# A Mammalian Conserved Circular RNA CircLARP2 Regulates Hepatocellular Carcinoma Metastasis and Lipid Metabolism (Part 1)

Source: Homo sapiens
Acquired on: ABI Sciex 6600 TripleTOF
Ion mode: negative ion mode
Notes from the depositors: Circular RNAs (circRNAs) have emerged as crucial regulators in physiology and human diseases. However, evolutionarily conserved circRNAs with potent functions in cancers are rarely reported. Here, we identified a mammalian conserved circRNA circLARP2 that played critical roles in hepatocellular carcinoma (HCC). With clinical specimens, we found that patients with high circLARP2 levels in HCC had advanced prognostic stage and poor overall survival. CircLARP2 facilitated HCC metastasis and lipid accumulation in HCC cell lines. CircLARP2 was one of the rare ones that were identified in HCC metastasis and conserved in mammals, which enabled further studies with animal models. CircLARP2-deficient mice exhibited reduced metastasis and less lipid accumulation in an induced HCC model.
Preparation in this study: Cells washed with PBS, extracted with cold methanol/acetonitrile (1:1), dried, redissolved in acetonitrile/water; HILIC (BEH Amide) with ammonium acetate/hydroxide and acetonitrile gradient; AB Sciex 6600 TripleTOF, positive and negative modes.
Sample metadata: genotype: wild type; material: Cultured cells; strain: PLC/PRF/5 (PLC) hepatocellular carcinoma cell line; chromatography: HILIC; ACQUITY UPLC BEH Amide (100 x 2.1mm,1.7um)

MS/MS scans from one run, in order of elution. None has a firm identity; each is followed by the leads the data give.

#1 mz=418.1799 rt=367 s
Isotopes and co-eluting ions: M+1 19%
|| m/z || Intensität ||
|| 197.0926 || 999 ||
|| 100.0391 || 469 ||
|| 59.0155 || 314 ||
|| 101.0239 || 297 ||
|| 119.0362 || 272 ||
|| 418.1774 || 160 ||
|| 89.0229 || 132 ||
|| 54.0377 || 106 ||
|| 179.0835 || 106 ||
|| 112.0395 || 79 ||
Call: C17H28N3O9-; most likely C17H29N3O9 as [M-H]-. No structure assigned. Confidence 0.79.
Ranked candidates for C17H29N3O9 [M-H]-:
CC(=O)NC1C(OC(C)C(N)C(=O)N2CCCC2C(=O)O)OC(CO)C(O)C1O (in silico): 0.11
CC(=O)NC1C(OC(C)C(NC(=O)C2CCCN2)C(=O)O)OC(CO)C(O)C1O (in silico): 0.07
something else: 0.82
Assigned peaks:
100.0391 = C4H6NO2-
101.0239 = C4H5O3-
112.0395 = C5H6NO2-
119.0362 = C4H7O4-
179.0835 = C9H11N2O2-
197.0926 = C9H13N2O3-

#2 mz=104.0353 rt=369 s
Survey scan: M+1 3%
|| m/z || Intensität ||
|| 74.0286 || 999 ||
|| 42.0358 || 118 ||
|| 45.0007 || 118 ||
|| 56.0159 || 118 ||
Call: The ion is C3H6NO3-. A better scan would help confirm this.

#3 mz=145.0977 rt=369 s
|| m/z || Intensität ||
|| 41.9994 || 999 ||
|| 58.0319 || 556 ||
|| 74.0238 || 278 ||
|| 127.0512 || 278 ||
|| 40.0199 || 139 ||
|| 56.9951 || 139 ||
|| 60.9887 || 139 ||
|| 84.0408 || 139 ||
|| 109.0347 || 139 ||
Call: Small ions: 74.0238 C2H4NO2-, 40.0199 C2H2N-. Often a marker: 74.0238 (glycinate); isomers are possible. Formula: undetermined. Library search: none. The spectrum may be mixed.

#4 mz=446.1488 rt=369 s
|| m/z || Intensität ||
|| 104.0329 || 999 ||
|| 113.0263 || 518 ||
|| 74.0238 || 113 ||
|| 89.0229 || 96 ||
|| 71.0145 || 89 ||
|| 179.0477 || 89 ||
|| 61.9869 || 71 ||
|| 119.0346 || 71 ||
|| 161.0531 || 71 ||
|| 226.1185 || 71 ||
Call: Small ions: 74.0238 C2H4NO2-, 71.0145 C3H3O2-. Formula: undetermined. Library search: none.

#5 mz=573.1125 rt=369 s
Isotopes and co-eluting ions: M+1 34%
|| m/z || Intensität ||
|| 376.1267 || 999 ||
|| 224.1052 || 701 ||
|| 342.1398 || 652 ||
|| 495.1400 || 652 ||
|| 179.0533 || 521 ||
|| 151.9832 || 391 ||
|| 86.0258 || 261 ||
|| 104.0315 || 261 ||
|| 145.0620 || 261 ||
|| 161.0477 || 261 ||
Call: Tentative composition C19H23N7O12P-. What was isolated is the M+1 isotope of that ion. Confidence 0.53.

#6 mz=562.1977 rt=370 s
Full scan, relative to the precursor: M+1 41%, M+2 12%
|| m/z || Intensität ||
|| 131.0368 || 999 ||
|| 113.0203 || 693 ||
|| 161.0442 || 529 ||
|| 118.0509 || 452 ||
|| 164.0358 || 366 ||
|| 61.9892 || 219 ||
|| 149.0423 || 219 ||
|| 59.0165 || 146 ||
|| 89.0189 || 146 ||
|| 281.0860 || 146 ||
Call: Small ions: 118.0509 C4H8NO3-. Formula: undetermined. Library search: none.

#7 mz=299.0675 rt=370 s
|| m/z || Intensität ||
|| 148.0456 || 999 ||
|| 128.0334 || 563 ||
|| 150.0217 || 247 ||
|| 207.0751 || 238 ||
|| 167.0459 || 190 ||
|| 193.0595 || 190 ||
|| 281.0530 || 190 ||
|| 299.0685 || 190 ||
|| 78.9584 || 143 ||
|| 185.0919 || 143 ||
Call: The ion is C10H16N2NaO5S-. This ion alone may not settle the call. Confidence 0.97.
Assigned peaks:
128.0334 = C3H7NNaO3-
150.0217 = C4H8NO3S-
167.0459 = C7H7N2O3-
193.0595 = C7H10N2NaO3-
207.0751 = C8H12N2NaO3- loss of C2H4O2S
299.0685 = C10H16N2NaO5S- (precursor)

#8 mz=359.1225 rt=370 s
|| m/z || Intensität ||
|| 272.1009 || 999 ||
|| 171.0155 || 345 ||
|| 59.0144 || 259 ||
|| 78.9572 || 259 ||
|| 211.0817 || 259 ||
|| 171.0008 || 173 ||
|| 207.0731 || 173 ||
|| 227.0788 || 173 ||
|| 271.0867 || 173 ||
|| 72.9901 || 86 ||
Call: Tentative composition C12H23O12-. A better scan would help confirm this.
